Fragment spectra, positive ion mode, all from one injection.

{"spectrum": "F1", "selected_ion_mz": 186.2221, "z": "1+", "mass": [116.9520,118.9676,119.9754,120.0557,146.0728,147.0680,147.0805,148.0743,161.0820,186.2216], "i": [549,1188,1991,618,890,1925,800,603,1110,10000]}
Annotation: Tentative composition C12H28N+. Possibly formed in the source. Retention time: 10.3 min.

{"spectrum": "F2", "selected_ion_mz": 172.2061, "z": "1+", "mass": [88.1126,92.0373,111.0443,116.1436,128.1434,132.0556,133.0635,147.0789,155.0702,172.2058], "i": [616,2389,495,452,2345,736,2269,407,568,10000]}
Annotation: Tentative composition C11H26N+. This spectrum alone may not be enough to confirm it. Retention time: 10.3 min.

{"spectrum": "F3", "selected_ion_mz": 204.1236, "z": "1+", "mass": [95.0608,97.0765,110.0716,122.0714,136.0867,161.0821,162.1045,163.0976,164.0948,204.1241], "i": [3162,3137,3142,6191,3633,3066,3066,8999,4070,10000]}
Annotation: Tentative composition C9H18NO4+. This spectrum alone may not be enough to confirm it. Retention time: 10.2 min.

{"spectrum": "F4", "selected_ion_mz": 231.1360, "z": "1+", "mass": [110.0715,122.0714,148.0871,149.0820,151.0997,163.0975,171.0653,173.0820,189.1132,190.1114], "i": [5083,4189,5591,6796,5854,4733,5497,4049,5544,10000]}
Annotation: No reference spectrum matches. Formula: undetermined. Low-mass fragments fit 148.0871 C8H10N3+, 122.0714 C6H8N3+, 110.0715 C5H8N3+. Often a marker: 110.0715 (histidine immonium); isomers are possible. Retention time: 10.2 min.

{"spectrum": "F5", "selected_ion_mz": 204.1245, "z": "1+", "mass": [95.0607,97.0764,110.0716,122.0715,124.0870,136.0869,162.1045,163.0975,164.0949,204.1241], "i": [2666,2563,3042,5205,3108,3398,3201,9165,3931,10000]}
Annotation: Main product ions: 136.0869 C7H10N3+, 124.0870 C6H10N3+, 122.0715 C6H8N3+, 110.0716 C5H8N3+. Ion formula C10H14N5+; adduct and structure open. Retention time: 10.3 min.

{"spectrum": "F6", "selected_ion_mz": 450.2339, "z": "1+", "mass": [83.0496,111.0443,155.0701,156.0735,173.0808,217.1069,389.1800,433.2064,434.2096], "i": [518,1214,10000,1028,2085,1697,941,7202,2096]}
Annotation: Main product ions: 433.2064 C20H33O10+, 217.1069 C10H17O5+, 173.0808 C8H13O4+, 155.0701 C8H11O3+, 111.0443 C6H7O2+, 83.0496 C5H7O+. Likely 1,4,7,14,17,20-hexaoxacyclohexacosane-8,13,21,26-tetrone, O=C1CCCCC(=O)OCCOCCOC(=O)CCCCC(=O)OCCOCCO1 (C20H32O10, [M+NH4]+). Class: Carboxylic acids and derivatives. Retention time: 10.3 min.
Candidates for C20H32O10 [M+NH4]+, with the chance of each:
1,4,7,14,17,20-hexaoxacyclohexacosane-8,13,21,26-tetrone, O=C1CCCCC(=O)OCCOCCOC(=O)CCCCC(=O)OCCOCCO1 (0.74)
other (0.26)

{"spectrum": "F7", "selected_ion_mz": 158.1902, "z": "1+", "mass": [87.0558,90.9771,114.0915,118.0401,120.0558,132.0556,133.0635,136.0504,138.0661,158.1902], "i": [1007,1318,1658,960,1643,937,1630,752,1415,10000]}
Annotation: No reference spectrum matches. Formula: undetermined. Retention time: 10.3 min.

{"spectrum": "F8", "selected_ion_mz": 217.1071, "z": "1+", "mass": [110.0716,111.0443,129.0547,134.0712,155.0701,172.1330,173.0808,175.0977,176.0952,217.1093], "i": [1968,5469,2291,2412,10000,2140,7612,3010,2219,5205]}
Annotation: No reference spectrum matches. Formula: undetermined. Precursor loses C2H2O to 175.0977. Low-mass fragments fit 134.0712 C7H8N3+, 110.0716 C5H8N3+. Often a marker: 110.0716 (histidine immonium); isomers are possible. Retention time: 10.2 min.

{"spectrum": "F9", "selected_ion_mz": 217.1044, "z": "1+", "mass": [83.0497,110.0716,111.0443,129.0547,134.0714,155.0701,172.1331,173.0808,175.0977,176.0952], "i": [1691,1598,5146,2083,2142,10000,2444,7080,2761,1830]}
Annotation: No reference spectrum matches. Formula: undetermined. Low-mass fragments fit 134.0714 C7H8N3+, 110.0716 C5H8N3+. Often a marker: 110.0716 (histidine immonium); isomers are possible. Retention time: 10.3 min.

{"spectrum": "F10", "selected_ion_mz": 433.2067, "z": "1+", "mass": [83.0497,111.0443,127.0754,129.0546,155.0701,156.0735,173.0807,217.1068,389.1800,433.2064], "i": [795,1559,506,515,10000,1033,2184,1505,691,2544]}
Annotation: Fragments: 173.0807 C8H13O4+, 155.0701 C8H11O3+, 111.0443 C6H7O2+. Tentatively 1,4,7,14,17,20-hexaoxacyclohexacosane-8,13,21,26-tetrone, O=C1CCCCC(=O)OCCOCCOC(=O)CCCCC(=O)OCCOCCO1 (C20H32O10, [M+H]+). Class: Carboxylic acids and derivatives. Retention time: 10.3 min.
Candidates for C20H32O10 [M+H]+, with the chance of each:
1,4,7,14,17,20-hexaoxacyclohexacosane-8,13,21,26-tetrone, O=C1CCCCC(=O)OCCOCCOC(=O)CCCCC(=O)OCCOCCO1 (0.67)
other (0.33)

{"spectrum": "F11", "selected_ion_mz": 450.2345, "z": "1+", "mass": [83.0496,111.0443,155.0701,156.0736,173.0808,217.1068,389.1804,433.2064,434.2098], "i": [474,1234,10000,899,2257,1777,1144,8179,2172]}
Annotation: Fragment formulas: 433.2064 C20H33O10+, 173.0808 C8H13O4+, 155.0701 C8H11O3+. Likely 1,4,7,14,17,20-hexaoxacyclohexacosane-8,13,21,26-tetrone, O=C1CCCCC(=O)OCCOCCOC(=O)CCCCC(=O)OCCOCCO1 (C20H32O10, [M+NH4]+). Class: Carboxylic acids and derivatives. Retention time: 10.2 min.
Candidates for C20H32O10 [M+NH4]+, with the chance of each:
1,4,7,14,17,20-hexaoxacyclohexacosane-8,13,21,26-tetrone, O=C1CCCCC(=O)OCCOCCOC(=O)CCCCC(=O)OCCOCCO1 (0.74)
other (0.26)

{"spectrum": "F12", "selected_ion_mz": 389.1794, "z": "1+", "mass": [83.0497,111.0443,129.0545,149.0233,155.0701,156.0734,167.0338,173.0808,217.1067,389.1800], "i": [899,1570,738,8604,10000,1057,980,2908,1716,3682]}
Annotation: Assigned ions: 173.0808 C8H13O4+, 167.0338 C8H7O4+, 155.0701 C8H11O3+, 149.0233 C8H5O3+, 111.0443 C6H7O2+, 83.0497 C5H7O+. Tentatively 1,4,7,14,17-pentaoxacyclotricosane-8,13,18,23-tetrone, O=C1CCCCC(=O)OCCOC(=O)CCCCC(=O)OCCOCCO1 (C18H28O9, [M+H]+). Retention time: 10.2 min.
Candidates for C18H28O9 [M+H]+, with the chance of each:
1,4,7,14,17-pentaoxacyclotricosane-8,13,18,23-tetrone, O=C1CCCCC(=O)OCCOC(=O)CCCCC(=O)OCCOCCO1 (0.65)
other (0.35)

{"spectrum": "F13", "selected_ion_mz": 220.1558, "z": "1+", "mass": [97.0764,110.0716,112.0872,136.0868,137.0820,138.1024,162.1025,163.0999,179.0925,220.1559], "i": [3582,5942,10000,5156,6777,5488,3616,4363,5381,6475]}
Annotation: Fragments: 138.1024 C7H12N3+, 137.0820 C6H9N4+, 112.0872 C5H10N3+, 110.0716 C5H8N3+. Tentative composition C11H18N5+. Retention time: 10.3 min.

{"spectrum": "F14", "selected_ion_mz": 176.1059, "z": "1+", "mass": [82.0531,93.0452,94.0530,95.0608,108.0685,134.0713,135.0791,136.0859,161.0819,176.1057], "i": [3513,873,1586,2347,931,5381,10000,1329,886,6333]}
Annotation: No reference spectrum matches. Formula: undetermined. Low-mass fragments fit 134.0713 C7H8N3+. Retention time: 10.3 min.

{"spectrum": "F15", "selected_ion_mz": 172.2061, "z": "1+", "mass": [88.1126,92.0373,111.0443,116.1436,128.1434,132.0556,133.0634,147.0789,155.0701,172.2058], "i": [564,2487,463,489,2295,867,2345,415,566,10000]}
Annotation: Tentative composition C11H26N+. This spectrum alone may not be enough to confirm it. Retention time: 10.2 min.

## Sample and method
Organism or sample type: Homo sapiens
Instrument: Q Exactive
Study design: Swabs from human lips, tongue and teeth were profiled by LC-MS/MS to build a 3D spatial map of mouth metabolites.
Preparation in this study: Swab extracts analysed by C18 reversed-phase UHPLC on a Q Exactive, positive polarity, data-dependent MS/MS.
Method: C18 RP-UHPLC, Q Exactive, positive mode
Material: mouth swab
Title: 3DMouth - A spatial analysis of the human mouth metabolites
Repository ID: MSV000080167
